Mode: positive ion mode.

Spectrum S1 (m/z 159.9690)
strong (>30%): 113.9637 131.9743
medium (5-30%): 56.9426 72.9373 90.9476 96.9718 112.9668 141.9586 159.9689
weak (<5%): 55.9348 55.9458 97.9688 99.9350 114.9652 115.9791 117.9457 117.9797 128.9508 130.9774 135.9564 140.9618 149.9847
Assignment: Reads as inorganic or metal-containing ion. A better scan would help confirm this. Confidence 0.78. RT 0.0 min.

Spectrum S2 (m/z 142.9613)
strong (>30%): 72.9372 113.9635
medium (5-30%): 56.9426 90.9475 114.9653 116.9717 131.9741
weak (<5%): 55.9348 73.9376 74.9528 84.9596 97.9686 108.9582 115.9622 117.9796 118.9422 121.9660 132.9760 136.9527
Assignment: Reads as inorganic or metal-containing ion. Confidence 0.80. RT 0.0 min.

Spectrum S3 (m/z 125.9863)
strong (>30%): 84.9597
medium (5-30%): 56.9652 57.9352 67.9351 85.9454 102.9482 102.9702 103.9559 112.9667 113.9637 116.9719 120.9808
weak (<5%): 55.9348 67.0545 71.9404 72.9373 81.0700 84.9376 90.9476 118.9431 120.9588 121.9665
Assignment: Reads as inorganic or metal-containing ion. Confidence 0.80. RT 0.0 min.

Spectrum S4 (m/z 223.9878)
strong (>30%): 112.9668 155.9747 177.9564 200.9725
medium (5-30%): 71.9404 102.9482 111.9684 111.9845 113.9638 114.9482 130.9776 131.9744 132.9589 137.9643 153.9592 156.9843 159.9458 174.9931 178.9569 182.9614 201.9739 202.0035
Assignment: Reads as inorganic or metal-containing ion. Confidence 0.80. RT 0.0 min.

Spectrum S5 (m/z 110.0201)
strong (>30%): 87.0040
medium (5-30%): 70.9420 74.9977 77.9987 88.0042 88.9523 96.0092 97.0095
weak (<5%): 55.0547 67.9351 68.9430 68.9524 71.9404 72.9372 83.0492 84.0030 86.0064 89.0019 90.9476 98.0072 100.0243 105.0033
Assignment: Likely magnesium adduct ion: MgC2H4N3O+. A better scan would help confirm this. Confidence 0.89. RT 0.1 min.

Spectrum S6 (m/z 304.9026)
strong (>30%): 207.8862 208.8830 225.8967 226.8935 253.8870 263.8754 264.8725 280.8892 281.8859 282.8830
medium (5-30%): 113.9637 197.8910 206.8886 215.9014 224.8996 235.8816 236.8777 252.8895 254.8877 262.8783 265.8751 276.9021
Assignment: Reads as inorganic or metal-containing ion. Confidence 0.80. RT 0.1 min.

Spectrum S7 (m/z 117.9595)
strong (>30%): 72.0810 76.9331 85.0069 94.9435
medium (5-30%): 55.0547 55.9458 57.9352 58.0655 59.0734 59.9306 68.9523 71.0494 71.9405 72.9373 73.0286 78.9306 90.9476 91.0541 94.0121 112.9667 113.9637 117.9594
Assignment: Losses from the precursor: HCN to 90.9476, CH3NO to 72.9373. No confident formula. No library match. RT 0.1 min.

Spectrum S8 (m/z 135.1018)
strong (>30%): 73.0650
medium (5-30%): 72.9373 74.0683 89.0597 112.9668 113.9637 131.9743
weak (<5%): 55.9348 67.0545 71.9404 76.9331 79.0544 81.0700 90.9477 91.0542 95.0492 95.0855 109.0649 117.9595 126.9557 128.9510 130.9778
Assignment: Losses from the precursor: C2H6O to 89.0597. Likely formula C6H14O3 ([M+H]+, ion C6H15O3+). A better scan would help confirm this. Confidence 0.78. RT 0.1 min.
Candidates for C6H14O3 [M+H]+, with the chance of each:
- 2-(2-Ethoxyethoxy)ethanol, CCOCCOCCO (0.33)
- 1,2,6-Hexanetriol, OCCCCC(O)CO (0.06)
- other (0.61)

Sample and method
Sample origin: Mus musculus
Mass spectrometer: Q-Exactive
Study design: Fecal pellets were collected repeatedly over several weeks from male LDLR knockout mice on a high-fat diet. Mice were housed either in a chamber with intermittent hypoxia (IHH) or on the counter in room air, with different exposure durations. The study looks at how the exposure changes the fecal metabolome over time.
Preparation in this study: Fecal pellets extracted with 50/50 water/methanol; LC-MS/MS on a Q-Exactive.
This injection: cage: 1; treatment: intermittent hypoxia (IHH); extract: 50/50 water/methanol; dose: 8 weeks; medium: high-fat diet; setting: In chamber; latitude and longitude as deposited: 32.84 N, 117.26 W; genotype: LDLR knockout; time: collection 9; material: feces
Title: Mouse Fecal Metabolites
Accession: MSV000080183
